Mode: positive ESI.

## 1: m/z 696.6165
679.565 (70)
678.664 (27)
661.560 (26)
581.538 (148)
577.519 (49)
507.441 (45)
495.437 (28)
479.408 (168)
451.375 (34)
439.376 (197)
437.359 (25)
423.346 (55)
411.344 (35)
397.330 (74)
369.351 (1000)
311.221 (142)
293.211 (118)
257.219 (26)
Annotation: Likely formula C42H78O6 ([M+NH4]+, ion C42H82NO6+). This scan alone may not settle the call. (p = 0.79). It comes off at 9.0 min.
Fragment ions: 293.211 C18H29O3+; 311.221 C18H31O4+; 369.351 C27H45+; 397.330 C24H45O4+; 423.346 C26H47O4+; 439.376 C27H51O4+; 479.408 C30H55O4+; 507.441 C32H59O4+; 577.519 C37H69O4+

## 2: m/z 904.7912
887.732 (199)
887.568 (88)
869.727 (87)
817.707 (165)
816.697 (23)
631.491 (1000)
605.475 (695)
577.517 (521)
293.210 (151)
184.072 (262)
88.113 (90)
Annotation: Ion formula probably C56H106NO7+. (p = 0.57). It comes off at 9.0 min.
Fragment ions: 184.072 C9H12O4+•; 293.210 C18H29O3+; 577.517 C37H69O4+; 605.475 C37H65O6+

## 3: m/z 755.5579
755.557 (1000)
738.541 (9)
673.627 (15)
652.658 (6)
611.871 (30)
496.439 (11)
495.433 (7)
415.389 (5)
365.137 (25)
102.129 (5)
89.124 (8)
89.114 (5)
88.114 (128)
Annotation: Ion formula probably C45H80KO6+. This ion alone may not settle the call. It comes off at 9.0 min.

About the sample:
Species: Homo sapiens
Study design: Postmortem serum from infants who died of Sudden Infant Death Syndrome was compared with control infants by lipidomics. Pooled plasma, experiment pool and lipid standard runs serve as quality and reference samples.
Material: postmortem serum
Method: positive mode
Clinical group: Sudden Infant Death Syndrome
Data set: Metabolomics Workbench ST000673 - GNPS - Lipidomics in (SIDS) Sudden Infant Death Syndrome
